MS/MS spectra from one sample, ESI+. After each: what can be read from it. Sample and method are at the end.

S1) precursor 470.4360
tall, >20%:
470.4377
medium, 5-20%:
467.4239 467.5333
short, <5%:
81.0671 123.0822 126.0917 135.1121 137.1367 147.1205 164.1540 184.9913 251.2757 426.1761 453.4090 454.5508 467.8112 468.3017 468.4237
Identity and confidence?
Mass differences fit NH3 to 453.4090. Low-mass fragments fit 135.1121 C5H15N2O2+, 126.0917 C7H12NO+. No formula scored well. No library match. Retention 558 s.

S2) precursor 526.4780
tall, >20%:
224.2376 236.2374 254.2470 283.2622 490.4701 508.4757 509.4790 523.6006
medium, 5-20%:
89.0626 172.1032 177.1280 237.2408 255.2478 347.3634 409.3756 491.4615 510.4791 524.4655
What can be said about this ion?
No formula scored well. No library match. Retention 540 s.

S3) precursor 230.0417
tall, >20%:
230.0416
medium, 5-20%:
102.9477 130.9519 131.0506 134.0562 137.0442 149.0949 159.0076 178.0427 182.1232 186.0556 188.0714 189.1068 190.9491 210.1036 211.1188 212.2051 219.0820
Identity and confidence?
Tentative composition C10H9NNaO4+. Another ion of the same compound would help confirm this. Retention 138 s.

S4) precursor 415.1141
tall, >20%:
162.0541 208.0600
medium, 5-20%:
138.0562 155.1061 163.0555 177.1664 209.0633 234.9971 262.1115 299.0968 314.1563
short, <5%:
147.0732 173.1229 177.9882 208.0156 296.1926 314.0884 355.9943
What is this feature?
Ion C20H19N2O8+, likely [2M+H]+ of C10H9NO4; structure open. Another ion of the same compound would help confirm this. Retention 138 s.
Fragment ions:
- m/z 162.0541 C9H8NO2+
- m/z 208.0600 C10H10NO4+

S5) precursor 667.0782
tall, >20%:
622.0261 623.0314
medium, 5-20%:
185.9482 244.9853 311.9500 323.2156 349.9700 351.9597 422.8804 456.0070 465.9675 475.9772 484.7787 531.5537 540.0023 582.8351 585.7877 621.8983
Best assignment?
Reads as inorganic or metal-containing ion. Retention 85 s.

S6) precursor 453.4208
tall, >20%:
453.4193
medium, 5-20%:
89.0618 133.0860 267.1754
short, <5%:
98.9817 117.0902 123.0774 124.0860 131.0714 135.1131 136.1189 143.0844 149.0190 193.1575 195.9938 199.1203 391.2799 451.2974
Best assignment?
Low-mass fragments fit 143.0844 C11H11+, 124.0860 C6H10N3+. No formula scored well. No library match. Retention 464 s.

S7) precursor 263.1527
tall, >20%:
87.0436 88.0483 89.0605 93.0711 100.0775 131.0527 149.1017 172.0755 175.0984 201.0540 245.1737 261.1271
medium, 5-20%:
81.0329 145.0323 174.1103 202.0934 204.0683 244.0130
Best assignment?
Low-mass fragments fit 89.0605 C4H9O2+, 87.0436 C4H7O2+. Commonly read as 89.0605 (polyethylene glycol unit), though other structures fit. No formula scored well. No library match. Retention 133 s.

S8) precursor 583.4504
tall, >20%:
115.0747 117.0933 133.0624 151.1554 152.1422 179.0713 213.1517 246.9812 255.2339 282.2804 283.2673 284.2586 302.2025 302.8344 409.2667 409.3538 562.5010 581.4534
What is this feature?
Low-mass fragments fit 152.1422 C10H18N+. No formula scored well. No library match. Retention 535 s.

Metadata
Sample origin: Homo sapiens
Mass spectrometer: maXis impact HD
Preparation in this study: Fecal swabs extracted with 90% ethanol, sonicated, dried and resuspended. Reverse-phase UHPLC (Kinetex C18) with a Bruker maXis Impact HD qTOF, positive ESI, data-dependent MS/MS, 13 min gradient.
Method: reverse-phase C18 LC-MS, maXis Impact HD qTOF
Material: stool (fecal swab)
Extract: 90% ethanol-water
Title: American Gut Phase 1 - Metabolomics
MassIVE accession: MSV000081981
